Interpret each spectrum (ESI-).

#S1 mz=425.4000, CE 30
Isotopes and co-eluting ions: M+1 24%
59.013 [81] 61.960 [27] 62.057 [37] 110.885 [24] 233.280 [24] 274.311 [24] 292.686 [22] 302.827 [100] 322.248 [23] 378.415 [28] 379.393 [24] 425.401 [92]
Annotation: Ion formula probably C27H53O3-. Much of the strong signal is not assigned to this ion. Observed at 21.7 min.

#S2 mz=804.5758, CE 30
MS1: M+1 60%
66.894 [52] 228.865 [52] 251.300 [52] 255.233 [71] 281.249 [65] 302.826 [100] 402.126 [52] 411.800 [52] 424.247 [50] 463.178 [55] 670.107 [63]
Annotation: Ion formula probably C43H83NO10P-. Much of the strong signal is not assigned to this ion. Observed at 21.8 min.

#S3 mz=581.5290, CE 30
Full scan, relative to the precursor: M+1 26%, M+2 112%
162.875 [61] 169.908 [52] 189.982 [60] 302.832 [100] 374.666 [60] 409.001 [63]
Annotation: Reads as inorganic or metal-containing ion. Observed at 21.5 min.

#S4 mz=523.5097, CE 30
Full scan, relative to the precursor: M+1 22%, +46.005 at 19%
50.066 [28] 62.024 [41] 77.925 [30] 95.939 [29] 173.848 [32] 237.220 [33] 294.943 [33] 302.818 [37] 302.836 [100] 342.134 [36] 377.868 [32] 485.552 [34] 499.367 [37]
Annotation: Reads as inorganic or metal-containing ion. Observed at 21.7 min.

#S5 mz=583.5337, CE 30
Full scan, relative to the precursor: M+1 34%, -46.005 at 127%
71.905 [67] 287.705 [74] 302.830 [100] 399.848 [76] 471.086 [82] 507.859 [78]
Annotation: Reads as inorganic or metal-containing ion. Observed at 21.5 min.

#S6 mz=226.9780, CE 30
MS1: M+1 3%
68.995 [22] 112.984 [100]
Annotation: Reads as inorganic or metal-containing ion. Observed at 21.4 min.

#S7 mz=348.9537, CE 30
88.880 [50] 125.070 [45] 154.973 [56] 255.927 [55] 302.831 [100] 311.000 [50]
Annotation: Reads as inorganic or metal-containing ion. Observed at 21.4 min.

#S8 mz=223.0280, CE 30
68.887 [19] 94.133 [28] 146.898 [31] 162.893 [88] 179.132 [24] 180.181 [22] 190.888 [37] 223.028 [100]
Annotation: Reads as inorganic or metal-containing ion. Observed at 21.5 min.

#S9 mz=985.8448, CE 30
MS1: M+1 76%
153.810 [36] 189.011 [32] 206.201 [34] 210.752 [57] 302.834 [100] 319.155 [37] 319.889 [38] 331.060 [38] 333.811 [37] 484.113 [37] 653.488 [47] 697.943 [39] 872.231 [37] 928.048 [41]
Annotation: Ion formula probably C62H113O8-. Much of the strong signal is not assigned to this ion. Observed at 21.5 min.

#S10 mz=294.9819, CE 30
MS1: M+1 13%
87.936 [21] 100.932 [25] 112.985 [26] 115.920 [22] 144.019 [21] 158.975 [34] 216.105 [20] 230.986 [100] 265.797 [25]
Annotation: Reads as inorganic or metal-containing ion. Observed at 21.4 min.

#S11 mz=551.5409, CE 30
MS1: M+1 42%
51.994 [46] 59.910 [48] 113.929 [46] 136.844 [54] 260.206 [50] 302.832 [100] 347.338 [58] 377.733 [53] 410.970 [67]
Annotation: Reads as inorganic or metal-containing ion. Observed at 21.7 min.

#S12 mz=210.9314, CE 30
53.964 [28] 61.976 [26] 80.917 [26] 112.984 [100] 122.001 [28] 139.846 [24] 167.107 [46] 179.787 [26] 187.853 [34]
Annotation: Reads as inorganic or metal-containing ion. The spectrum may be mixed. Observed at 21.3 min.

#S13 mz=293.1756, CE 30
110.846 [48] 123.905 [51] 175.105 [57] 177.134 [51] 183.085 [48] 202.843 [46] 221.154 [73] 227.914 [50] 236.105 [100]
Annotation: Ion formula probably C17H25O4-. Much of the strong signal is not assigned to this ion. Observed at 21.8 min.

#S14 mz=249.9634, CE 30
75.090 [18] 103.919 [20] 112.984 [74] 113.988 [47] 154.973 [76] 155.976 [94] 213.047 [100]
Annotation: Reads as inorganic or metal-containing ion. The spectrum may be mixed. Observed at 21.4 min.

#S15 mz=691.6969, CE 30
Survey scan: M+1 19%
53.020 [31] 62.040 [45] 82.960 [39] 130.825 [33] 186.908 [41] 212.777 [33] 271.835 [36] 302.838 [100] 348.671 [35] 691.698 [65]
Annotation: Reads as inorganic or metal-containing ion. Observed at 21.7 min.

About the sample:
MS platform: Thermo Q Exactive HF-X Orbitrap
Preparation in this study: Cells treated 24 h, MTBE/methanol lipid extraction with SPLASH LIPIDOMIX internal standard; reversed phase C30 LC, Q Exactive HF-X, polarity switching, MS 200-1400 m/z.
Run type: pooled QC
Method: data-dependent MS2, negative mode
Sample metadata: chromatography: Reversed phase; Thermo Accucore C30 (150 x 2.1mm,2.6um); material: Hep3B Cells
Dataset: Hep3B PNPLA3 wild type and PNPLA3(I148M) lipidomics
Repository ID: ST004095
